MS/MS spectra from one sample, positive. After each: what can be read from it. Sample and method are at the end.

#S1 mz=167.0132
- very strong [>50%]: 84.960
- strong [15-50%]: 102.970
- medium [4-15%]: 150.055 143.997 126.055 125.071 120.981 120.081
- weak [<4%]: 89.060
Probably not a sample metabolite as such: calcium adduct ion, CaC5H7N2O2+. RT 0.9 min.

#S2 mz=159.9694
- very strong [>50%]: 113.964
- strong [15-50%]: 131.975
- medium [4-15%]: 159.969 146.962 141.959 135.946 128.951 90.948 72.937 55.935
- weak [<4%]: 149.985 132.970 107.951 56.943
Reads as inorganic or metal-containing ion. RT 1.0 min.

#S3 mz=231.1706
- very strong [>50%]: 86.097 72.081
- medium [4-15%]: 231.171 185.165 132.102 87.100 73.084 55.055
C11H23N2O3+; most likely C11H22N2O3 as [M+H]+. No structure assigned. RT 0.8 min.
Possible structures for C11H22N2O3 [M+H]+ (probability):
- Valylleucine, CC(C)CC(NC(=O)C(N)C(C)C)C(=O)O (0.13)
- ValylIsoleucine, CCC(C)C(NC(=O)C(N)C(C)C)C(=O)O (0.09)
- none of these (0.78)
Peak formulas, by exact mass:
- 231.171 = C11H23N2O3+ (precursor)
- 185.165 = C10H21N2O+ (loss of CH2O2)
- 132.102 = C6H14NO2+ (loss of C5H9NO)
- 86.097 = C5H12N+ (loss of C6H11NO3)
- 72.081 = C4H10N+ (loss of C7H13NO3)
- 55.055 = C4H7+ (loss of C7H16N2O3)

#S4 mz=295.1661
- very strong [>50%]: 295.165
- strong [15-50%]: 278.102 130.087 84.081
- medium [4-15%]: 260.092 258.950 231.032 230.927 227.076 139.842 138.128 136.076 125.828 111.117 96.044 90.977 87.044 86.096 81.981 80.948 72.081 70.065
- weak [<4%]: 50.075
Best ion formula, uncertain: C15H23N2O4+. A better scan would help confirm this. RT 0.7 min.
Peak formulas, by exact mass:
- 295.165 = C15H23N2O4+ (precursor)
- 138.128 = C9H16N+ (loss of C6H7NO4)
- 136.076 = C8H10NO+ (loss of C7H13NO3)
- 130.087 = C6H12NO2+ (loss of C9H11NO2)
- 111.117 = C8H15+ (loss of C7H8N2O4)
- 96.044 = C5H6NO+ (loss of C10H17NO3)
- 87.044 = C4H7O2+
- 86.096 = C5H12N+
- 84.081 = C5H10N+
- 72.081 = C4H10N+
- 70.065 = C4H8N+

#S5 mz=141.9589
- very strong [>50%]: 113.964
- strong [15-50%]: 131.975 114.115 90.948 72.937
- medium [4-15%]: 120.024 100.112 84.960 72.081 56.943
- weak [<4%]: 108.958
Reads as inorganic or metal-containing ion. RT 0.8 min.

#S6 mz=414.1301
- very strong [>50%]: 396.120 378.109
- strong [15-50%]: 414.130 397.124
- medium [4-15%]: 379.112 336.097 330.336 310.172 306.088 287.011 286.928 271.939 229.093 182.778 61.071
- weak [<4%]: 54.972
Mass differences fit H2O to 396.120, 2 H2O to 378.109. RT 0.9 min.

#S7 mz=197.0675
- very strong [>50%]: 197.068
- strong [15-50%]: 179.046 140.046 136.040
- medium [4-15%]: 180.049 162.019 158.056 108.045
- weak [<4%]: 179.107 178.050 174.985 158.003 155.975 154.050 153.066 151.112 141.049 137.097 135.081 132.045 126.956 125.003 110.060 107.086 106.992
[M+H]+ of C7H8N4O3; best candidate, uncertain: 1,7-dimethyluric acid, Cn1c(=O)[nH]c2[nH]c(=O)n(C)c2c1=O. RT 0.9 min.
Possible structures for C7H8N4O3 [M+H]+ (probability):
- 1,7-dimethyluric acid, Cn1c(=O)[nH]c2[nH]c(=O)n(C)c2c1=O (0.57)
- 1,9-dimethyluric acid, Cn1c(=O)[nH]c2c([nH]c(=O)n2C)c1=O (0.04)
- 1,3-dimethyluric acid, Cn1c(=O)c2[nH]c(=O)[nH]c2n(C)c1=O (0.04)
- none of these (0.35)
Peak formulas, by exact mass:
- 197.068 = C7H9N4O3+ (precursor)
- 158.056 = C5H8N3O3+ (loss of C2HN)
- 140.046 = C5H6N3O2+ (loss of C2H3NO)
- 110.060 = C6H8NO+ (loss of CHN3O2)
- 108.045 = C6H6NO+ (loss of CH3N3O2)

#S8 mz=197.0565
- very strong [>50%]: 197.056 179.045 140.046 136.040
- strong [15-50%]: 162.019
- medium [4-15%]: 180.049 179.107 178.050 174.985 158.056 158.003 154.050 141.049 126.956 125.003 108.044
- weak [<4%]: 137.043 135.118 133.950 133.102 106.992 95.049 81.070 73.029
[M+H]+ of C8H8N2O4; best candidate, uncertain: 5-(carbamoylamino)-2-hydroxybenzoic acid, NC(=O)Nc1ccc(O)c(C(=O)O)c1. RT 0.9 min.
Possible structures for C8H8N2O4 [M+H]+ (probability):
- 5-(carbamoylamino)-2-hydroxybenzoic acid, NC(=O)Nc1ccc(O)c(C(=O)O)c1 (0.52)
- 3-(6-methyl-2,4-dioxo-1H-pyrimidin-5-yl)prop-2-enoic acid, Cc1[nH]c(=O)[nH]c(=O)c1C=CC(=O)O (0.05)
- none of these (0.43)
Peak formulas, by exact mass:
- 197.056 = C8H9N2O4+ (precursor)
- 179.045 = C8H7N2O3+ (loss of H2O)
- 154.050 = C7H8NO3+ (loss of HNCO)
- 136.040 = C7H6NO2+ (loss of CH3NO2)
- 108.044 = C6H6NO+ (loss of C2H3NO3)

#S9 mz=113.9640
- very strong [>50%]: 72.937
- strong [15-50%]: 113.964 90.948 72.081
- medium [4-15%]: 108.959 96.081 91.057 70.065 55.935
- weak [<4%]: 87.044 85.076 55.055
Probably not a sample metabolite as such: iron adduct ion, FeC2H4NO+. RT 0.7 min.

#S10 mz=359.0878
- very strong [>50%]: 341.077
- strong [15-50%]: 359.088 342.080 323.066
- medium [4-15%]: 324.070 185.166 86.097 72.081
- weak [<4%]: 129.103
Mass differences fit H2O to 341.077, 2 H2O to 323.066. Ranked ion formulas (unconfirmed): C17H15N2O7+ (score 0.89, explains 55%). Top candidate: [M+H]+ of C17H14N2O7. Under C17H15N2O7+: fragment formulas: 341.077 C17H13N2O6+, 323.066 C17H11N2O5+. RT 0.7 min.

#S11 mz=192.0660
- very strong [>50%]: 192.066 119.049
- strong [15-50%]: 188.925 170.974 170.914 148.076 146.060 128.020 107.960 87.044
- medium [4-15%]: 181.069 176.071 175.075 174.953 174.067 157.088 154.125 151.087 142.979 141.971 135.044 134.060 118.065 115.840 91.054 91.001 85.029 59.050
Best ion formula, uncertain: C10H10NO3+. Possibly formed in the source. RT 1.0 min.
Peak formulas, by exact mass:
- 192.066 = C10H10NO3+ (precursor)
- 148.076 = C9H10NO+ (loss of CO2)
- 146.060 = C9H8NO+ (loss of CH2O2)
- 135.044 = C8H7O2+ (loss of C2H3NO)
- 134.060 = C8H8NO+ (loss of C2H2O2)
- 119.049 = C8H7O+ (loss of C2H3NO2)
- 118.065 = C8H8N+ (loss of C2H2O3)
- 91.054 = C7H7+ (loss of C3H3NO3)
- 87.044 = C4H7O2+ (loss of C6H3NO)
- 85.029 = C4H5O2+ (loss of C6H5NO)

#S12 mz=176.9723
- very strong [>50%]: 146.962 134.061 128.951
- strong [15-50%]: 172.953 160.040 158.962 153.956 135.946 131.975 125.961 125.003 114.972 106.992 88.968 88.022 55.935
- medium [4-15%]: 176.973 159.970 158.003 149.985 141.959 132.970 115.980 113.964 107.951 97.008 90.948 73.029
Reads as inorganic or metal-containing ion. RT 0.7 min.

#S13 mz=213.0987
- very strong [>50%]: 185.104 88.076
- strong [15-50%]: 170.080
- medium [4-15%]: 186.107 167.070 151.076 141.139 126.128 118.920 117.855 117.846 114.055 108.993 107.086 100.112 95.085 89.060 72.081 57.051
C8H13N4O3+; most likely C8H12N4O3 as [M+H]+. No structure assigned. RT 0.7 min.
Possible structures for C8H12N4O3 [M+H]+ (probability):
- CN(C=O)c1c(N)n(C)c(=O)n(C)c1=O (0.41)
- none of these (0.59)
Peak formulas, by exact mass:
- 185.104 = C7H13N4O2+ (loss of CO)
- 170.080 = C6H10N4O2+•
- 114.055 = C5H8NO2+ (loss of C3H5N3O)
- 89.060 = C4H9O2+ (loss of C4H4N4O)
- 88.076 = C4H10NO+ (loss of C4H3N3O2)
- 72.081 = C4H10N+ (loss of C4H3N3O3)

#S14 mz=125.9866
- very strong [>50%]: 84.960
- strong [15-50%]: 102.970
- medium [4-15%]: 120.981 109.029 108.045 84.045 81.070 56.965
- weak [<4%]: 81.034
Probably not a sample metabolite as such: calcium adduct ion, CaC3H4NO2+. RT 1.0 min.

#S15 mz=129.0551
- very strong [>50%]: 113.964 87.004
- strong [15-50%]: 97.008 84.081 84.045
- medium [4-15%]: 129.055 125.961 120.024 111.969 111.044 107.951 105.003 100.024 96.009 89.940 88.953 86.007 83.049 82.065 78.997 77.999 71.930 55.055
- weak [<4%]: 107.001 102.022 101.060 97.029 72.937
By mass alone: 111.044 C6H7O2+, 84.045 C4H6NO+, 83.049 C5H7O+, 55.055 C4H7+. Possible markers: 84.045 (glutamate or glutamine fragment). RT 0.8 min.

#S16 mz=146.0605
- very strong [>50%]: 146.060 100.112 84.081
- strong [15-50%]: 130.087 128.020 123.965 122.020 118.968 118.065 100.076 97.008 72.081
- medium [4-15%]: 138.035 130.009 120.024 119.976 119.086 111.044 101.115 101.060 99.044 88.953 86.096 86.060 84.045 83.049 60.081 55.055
The ion is C9H8NO+. A better scan would help confirm this. Much of the strong signal is not assigned to this ion. RT 1.0 min.

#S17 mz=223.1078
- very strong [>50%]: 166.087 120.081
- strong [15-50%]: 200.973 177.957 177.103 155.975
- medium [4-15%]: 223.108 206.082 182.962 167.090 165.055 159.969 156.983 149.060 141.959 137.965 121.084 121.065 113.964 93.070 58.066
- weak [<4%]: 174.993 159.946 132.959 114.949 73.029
Likely Glycyl-phenylalanine, NCC(=O)NC(Cc1ccccc1)C(=O)O or a close isomer (C11H14N2O3, [M+H]+). RT 0.9 min.
Possible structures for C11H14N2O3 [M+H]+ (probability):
- Glycyl-phenylalanine, NCC(=O)NC(Cc1ccccc1)C(=O)O (0.86)
- none of these (0.14)
Peak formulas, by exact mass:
- 223.108 = C11H15N2O3+ (precursor)
- 206.082 = C11H12NO3+ (loss of NH3)
- 177.103 = C10H13N2O+ (loss of CH2O2)
- 166.087 = C9H12NO2+ (loss of C2H3NO)
- 165.055 = C9H9O3+ (loss of C2H6N2)
- 149.060 = C9H9O2+ (loss of C2H6N2O)
- 121.065 = C8H9O+ (loss of C3H6N2O2)
- 120.081 = C8H10N+ (loss of C3H5NO3)
- 93.070 = C7H9+ (loss of C4H6N2O3)
- 58.066 = C3H8N+ (loss of C8H7NO3)

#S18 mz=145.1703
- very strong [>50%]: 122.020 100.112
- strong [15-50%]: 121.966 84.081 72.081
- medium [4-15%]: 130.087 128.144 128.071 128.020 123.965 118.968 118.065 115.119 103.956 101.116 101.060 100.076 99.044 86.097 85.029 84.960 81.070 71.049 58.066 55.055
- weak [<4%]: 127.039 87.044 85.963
C8H21N2+; most likely C8H20N2 as [M+H]+. No structure assigned. Much of the strong signal is not assigned to this ion. RT 0.9 min.

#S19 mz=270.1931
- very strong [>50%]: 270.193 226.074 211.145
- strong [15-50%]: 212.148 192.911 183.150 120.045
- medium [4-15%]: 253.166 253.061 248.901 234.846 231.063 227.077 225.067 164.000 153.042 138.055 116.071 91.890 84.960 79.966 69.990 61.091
Best ion formula, uncertain: C12H24N5O2+. A better scan would help confirm this. RT 0.7 min.

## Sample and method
Source: Homo sapiens
Mass spectrometer: Q Exactive
Preparation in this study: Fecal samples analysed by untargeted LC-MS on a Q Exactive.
Material: feces
Clinical group: inflammatory bowel disease
Data set: IBD Stool Samples Metabolomics
Accession: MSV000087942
